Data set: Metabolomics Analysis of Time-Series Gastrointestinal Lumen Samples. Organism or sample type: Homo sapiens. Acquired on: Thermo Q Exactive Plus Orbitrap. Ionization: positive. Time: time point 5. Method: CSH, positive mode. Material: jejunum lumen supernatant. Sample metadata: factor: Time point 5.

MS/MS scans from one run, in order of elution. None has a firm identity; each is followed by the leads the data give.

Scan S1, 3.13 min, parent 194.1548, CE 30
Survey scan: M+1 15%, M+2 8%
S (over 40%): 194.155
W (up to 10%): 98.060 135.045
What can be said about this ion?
Ion formula C12H20NO+; adduct and structure open. Possibly formed in the source.

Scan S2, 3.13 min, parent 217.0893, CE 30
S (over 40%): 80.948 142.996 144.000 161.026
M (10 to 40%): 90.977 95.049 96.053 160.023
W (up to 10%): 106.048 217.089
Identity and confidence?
Losses from the precursor: C4H8 to 161.026. By mass alone: 95.049 C6H7O+. No formula scored well. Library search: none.

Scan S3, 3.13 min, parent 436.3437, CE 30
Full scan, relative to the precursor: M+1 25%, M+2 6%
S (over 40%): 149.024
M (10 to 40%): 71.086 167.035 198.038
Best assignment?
Likely formula C26H42O4 ([M+NH4]+, ion C26H46NO4+). Likely class: Benzene and substituted derivatives. Estimated probability 0.93.
Candidates for C26H42O4 [M+NH4]+, with the chance of each: Dinonyl phthalate, CCCCCCCCCOC(=O)c1ccccc1C(=O)OCCCCCCCCC: 11%; Octyl decyl phthalate, CCCCCCCCCCOC(=O)c1ccccc1C(=O)OCCCCCCCC: 5%; 1-O-heptyl 2-O-undecyl benzene-1,2-dicarboxylate, CCCCCCCCCCCOC(=O)c1ccccc1C(=O)OCCCCCCC: 4%; bis(2-ethylheptyl) benzene-1,2-dicarboxylate, CCCCCC(CC)COC(=O)c1ccccc1C(=O)OCC(CC)CCCCC: 3%; not listed: 77%
Annotated peaks: 71.086 = C5H11+; 149.024 = C8H5O3+; 167.035 = C8H7O4+

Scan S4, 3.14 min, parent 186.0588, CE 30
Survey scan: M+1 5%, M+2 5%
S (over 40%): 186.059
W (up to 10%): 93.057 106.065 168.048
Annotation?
Ion formula probably C8H12NO2S+. The call may need more than this one scan. Estimated probability 0.82.
Annotated peaks: 93.057 = C6H7N+•; 106.065 = C7H8N+ (CH4O2S lost); 168.048 = C8H10NOS+ (H2O lost); 186.059 = C8H12NO2S+ (precursor)

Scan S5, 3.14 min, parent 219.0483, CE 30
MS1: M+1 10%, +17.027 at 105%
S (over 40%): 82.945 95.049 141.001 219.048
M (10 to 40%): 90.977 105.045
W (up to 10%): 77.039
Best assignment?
[M+H]+ of C12H10O2S, probably Diphenylsulfone, O=S(=O)(c1ccccc1)c1ccccc1. Likely class: Benzene and substituted derivatives. Estimated probability 0.86.
Candidates for C12H10O2S [M+H]+, with the chance of each: Diphenylsulfone, O=S(=O)(c1ccccc1)c1ccccc1: 86%; not listed: 14%
Annotated peaks: 77.039 = C6H5+ phenyl; 95.049 = C6H7O+; 141.001 = C6H5O2S+ (piece *S(=O)(=O)c1ccccc1); 219.048 = C12H11O2S+ (precursor)

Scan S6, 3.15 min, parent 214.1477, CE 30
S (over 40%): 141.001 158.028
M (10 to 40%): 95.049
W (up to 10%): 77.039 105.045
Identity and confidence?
No formula scored well. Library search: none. The spectrum may be mixed.

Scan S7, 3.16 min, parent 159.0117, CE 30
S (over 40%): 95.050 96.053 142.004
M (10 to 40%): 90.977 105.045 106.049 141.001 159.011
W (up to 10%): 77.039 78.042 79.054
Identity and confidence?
Ion formula C6H7O3S+; adduct and structure open. Some main peaks are unassigned, so the spectrum may be mixed. The spectrum may be mixed.

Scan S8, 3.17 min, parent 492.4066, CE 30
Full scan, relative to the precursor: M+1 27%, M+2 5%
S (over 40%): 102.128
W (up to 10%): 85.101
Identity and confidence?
Ion formula probably C30H54NO4+. Estimated probability 0.50.
Annotated peaks: 85.101 = C6H13+; 102.128 = C6H16N+

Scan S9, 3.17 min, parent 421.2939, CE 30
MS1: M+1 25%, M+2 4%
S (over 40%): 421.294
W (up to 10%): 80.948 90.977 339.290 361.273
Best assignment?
Ion formula probably C23H42NaO5+.
Annotated peaks: 339.290 = C21H39O3+ (C2H3NaO2 lost); 361.273 = C21H38NaO3+ (C2H4O2 lost); 421.294 = C23H42NaO5+ (precursor)

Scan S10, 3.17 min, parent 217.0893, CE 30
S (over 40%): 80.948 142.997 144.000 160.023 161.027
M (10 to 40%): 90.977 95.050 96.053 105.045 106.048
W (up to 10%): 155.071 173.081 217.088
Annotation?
Losses from the precursor: C4H8 to 161.027. By mass alone: 95.050 C6H7O+. No formula scored well. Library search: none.

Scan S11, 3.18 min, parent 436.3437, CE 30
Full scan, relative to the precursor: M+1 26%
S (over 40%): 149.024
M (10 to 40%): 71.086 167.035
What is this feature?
Likely formula C26H42O4 ([M+NH4]+, ion C26H46NO4+). Likely class: Benzene and substituted derivatives. Estimated probability 0.93.
Candidates for C26H42O4 [M+NH4]+, with the chance of each: Dinonyl phthalate, CCCCCCCCCOC(=O)c1ccccc1C(=O)OCCCCCCCCC: 11%; Octyl decyl phthalate, CCCCCCCCCCOC(=O)c1ccccc1C(=O)OCCCCCCCC: 5%; 1-O-heptyl 2-O-undecyl benzene-1,2-dicarboxylate, CCCCCCCCCCCOC(=O)c1ccccc1C(=O)OCCCCCCC: 4%; bis(2-ethylheptyl) benzene-1,2-dicarboxylate, CCCCCC(CC)COC(=O)c1ccccc1C(=O)OCC(CC)CCCCC: 3%; not listed: 77%
Annotated peaks: 71.086 = C5H11+; 149.024 = C8H5O3+; 167.035 = C8H7O4+

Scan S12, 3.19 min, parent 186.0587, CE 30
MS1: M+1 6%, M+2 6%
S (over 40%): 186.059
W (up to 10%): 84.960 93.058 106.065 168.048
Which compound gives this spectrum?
Ion formula probably C8H12NO2S+. The call may need more than this one scan. Estimated probability 0.78.
Annotated peaks: 93.058 = C6H7N+•; 106.065 = C7H8N+ (CH4O2S lost); 168.048 = C8H10NOS+ (H2O lost); 186.059 = C8H12NO2S+ (precursor)

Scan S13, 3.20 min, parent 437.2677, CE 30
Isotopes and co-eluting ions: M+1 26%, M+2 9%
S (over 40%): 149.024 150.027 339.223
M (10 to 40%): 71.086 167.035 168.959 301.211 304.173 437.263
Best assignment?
Ion formula C23H42KO5+; adduct and structure open. Another ion of the same compound would help confirm this.

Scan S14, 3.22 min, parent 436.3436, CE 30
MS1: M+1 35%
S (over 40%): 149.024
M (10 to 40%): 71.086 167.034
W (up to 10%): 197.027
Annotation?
Likely formula C26H42O4 ([M+NH4]+, ion C26H46NO4+). Likely class: Benzene and substituted derivatives. Estimated probability 0.93.
Candidates for C26H42O4 [M+NH4]+, with the chance of each: Dinonyl phthalate, CCCCCCCCCOC(=O)c1ccccc1C(=O)OCCCCCCCCC: 11%; Octyl decyl phthalate, CCCCCCCCCCOC(=O)c1ccccc1C(=O)OCCCCCCCC: 5%; 1-O-heptyl 2-O-undecyl benzene-1,2-dicarboxylate, CCCCCCCCCCCOC(=O)c1ccccc1C(=O)OCCCCCCC: 4%; bis(2-ethylheptyl) benzene-1,2-dicarboxylate, CCCCCC(CC)COC(=O)c1ccccc1C(=O)OCC(CC)CCCCC: 3%; not listed: 77%
Annotated peaks: 71.086 = C5H11+; 149.024 = C8H5O3+; 167.034 = C8H7O4+

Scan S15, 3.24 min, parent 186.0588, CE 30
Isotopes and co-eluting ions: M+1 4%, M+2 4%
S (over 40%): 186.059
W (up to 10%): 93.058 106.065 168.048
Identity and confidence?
Ion formula probably C8H12NO2S+. The call may need more than this one scan. Estimated probability 0.84.
Annotated peaks: 93.058 = C6H7N+•; 106.065 = C7H8N+ (CH4O2S lost); 168.048 = C8H10NOS+ (H2O lost); 186.059 = C8H12NO2S+ (precursor)

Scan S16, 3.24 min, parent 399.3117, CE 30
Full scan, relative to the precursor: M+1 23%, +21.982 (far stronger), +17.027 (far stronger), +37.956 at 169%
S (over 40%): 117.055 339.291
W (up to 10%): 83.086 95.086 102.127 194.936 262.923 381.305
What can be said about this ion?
Ion formula probably C23H43O5+.
Annotated peaks: 83.086 = C6H11+; 95.086 = C7H11+; 117.055 = C5H9O3+; 339.291 = C21H39O3+ (C2H4O2 lost)

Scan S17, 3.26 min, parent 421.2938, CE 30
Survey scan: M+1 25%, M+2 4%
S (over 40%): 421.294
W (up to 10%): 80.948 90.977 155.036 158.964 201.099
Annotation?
Ion formula probably C23H42NaO5+. A better scan would help confirm this.

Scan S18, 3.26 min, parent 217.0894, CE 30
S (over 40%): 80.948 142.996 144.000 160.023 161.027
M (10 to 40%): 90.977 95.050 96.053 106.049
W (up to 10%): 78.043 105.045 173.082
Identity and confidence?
Losses from the precursor: C4H8 to 161.027. By mass alone: 95.050 C6H7O+. No formula scored well. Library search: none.

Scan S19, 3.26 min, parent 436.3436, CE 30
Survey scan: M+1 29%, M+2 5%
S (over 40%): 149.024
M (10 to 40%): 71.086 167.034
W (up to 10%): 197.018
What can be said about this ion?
Likely formula C26H42O4 ([M+NH4]+, ion C26H46NO4+). Likely class: Benzene and substituted derivatives. Estimated probability 0.93.
Candidates for C26H42O4 [M+NH4]+, with the chance of each: Dinonyl phthalate, CCCCCCCCCOC(=O)c1ccccc1C(=O)OCCCCCCCCC: 11%; Octyl decyl phthalate, CCCCCCCCCCOC(=O)c1ccccc1C(=O)OCCCCCCCC: 5%; 1-O-heptyl 2-O-undecyl benzene-1,2-dicarboxylate, CCCCCCCCCCCOC(=O)c1ccccc1C(=O)OCCCCCCC: 4%; bis(2-ethylheptyl) benzene-1,2-dicarboxylate, CCCCCC(CC)COC(=O)c1ccccc1C(=O)OCC(CC)CCCCC: 3%; not listed: 77%
Annotated peaks: 71.086 = C5H11+; 149.024 = C8H5O3+; 167.034 = C8H7O4+
